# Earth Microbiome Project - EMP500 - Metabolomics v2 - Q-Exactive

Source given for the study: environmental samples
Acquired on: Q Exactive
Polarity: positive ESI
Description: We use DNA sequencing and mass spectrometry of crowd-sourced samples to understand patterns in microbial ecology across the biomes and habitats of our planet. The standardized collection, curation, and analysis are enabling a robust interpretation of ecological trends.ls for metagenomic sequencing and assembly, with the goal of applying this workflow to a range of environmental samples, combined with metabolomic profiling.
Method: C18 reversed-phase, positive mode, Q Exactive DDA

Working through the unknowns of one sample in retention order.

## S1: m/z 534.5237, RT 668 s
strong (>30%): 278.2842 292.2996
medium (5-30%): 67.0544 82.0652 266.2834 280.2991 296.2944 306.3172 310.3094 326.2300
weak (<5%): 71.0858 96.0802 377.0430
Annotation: Probably Cer 35:1;O2, C35H69NO3, as [M+H-H2O]+. Estimated probability 0.71.
Peaks:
- m/z 310.3094 C20H40NO+
- m/z 296.2944 C19H38NO+
- m/z 292.2996 C20H38N+
- m/z 280.2991 C19H38N+
- m/z 278.2842 C19H36N+
- m/z 266.2834 C18H36N+
- m/z 96.0802 C6H10N+
- m/z 82.0652 C5H8N+
- m/z 71.0858 C5H11+
- m/z 67.0544 C5H7+

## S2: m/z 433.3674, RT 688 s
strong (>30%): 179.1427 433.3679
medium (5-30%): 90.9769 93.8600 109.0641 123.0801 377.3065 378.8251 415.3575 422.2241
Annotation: Tentative composition C28H49O3+. Estimated probability 0.61.
Peaks:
- m/z 433.3679 C28H49O3+ (precursor)
- m/z 415.3575 C28H47O2+ (loss of H2O)
- m/z 179.1427 C12H19O+
- m/z 123.0801 C8H11O+
- m/z 109.0641 C7H9O+

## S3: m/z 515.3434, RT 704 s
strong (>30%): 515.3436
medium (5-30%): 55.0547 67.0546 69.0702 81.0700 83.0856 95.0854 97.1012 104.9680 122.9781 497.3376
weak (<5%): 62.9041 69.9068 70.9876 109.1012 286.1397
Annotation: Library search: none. No formula scored well. Low-mass fragments fit 109.1012 C8H13+, 97.1012 C7H13+, 95.0854 C7H11+, 83.0856 C6H11+, 81.0700 C6H9+, 69.0702 C5H9+, 67.0546 C5H7+.
